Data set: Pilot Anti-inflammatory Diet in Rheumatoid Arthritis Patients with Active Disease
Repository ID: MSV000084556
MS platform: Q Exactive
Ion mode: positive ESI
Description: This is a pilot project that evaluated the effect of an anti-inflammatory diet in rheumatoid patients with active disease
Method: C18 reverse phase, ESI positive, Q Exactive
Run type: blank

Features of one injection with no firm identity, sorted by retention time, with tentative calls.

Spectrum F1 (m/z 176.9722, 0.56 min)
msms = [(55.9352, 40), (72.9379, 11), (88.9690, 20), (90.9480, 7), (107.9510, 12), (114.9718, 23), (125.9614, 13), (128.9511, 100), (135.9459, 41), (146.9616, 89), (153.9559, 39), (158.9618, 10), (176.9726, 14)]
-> Reads as inorganic or metal-containing ion. (p = 0.80)

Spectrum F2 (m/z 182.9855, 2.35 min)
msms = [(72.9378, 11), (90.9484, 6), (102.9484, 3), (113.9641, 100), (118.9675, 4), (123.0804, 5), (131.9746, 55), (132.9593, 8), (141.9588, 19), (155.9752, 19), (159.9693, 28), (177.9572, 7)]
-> Reads as inorganic or metal-containing ion. (p = 0.80)

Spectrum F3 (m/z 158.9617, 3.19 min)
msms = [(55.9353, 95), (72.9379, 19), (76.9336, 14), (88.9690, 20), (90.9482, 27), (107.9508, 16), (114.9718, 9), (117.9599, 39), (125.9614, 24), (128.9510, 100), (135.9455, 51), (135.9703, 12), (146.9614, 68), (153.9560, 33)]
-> Reads as inorganic or metal-containing ion. (p = 0.80)

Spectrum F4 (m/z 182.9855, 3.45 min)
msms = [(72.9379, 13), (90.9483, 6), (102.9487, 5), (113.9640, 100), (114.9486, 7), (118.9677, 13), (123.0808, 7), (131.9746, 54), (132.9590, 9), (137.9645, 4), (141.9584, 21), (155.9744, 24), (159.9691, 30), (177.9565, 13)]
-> Reads as inorganic or metal-containing ion. (p = 0.80)

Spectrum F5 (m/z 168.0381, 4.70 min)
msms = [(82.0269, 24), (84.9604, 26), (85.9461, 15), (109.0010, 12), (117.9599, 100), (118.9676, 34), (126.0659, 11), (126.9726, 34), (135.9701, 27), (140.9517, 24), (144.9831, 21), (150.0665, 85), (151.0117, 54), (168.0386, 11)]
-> Precursor loses NH3 to 151.0117. No confident formula. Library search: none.

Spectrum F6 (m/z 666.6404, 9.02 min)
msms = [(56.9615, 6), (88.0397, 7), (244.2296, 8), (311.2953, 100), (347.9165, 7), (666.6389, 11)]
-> Ion formula probably C42H84NO4+. (p = 0.81).
Peak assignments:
m/z 88.0397 C3H6NO2+
m/z 311.2953 C20H39O2+
m/z 666.6389 C42H84NO4+ (precursor)

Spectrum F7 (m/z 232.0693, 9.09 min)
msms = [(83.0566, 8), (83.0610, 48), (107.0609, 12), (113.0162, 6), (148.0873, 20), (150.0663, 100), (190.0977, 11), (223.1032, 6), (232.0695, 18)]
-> No confident formula. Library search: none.

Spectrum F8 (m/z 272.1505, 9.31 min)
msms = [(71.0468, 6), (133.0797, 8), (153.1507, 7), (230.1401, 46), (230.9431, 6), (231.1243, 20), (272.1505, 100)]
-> Precursor loses C2H2O to 230.1401. No confident formula. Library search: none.

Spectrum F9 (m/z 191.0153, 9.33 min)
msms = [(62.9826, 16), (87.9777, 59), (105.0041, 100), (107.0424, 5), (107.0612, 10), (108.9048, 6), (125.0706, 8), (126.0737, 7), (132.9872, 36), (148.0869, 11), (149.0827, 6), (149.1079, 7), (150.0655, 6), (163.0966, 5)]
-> No confident formula. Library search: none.

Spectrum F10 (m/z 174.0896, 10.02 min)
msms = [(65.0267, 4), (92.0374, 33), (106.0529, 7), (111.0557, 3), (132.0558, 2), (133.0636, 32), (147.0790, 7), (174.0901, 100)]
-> Precursor loses HCN to 147.0790. No confident formula. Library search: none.
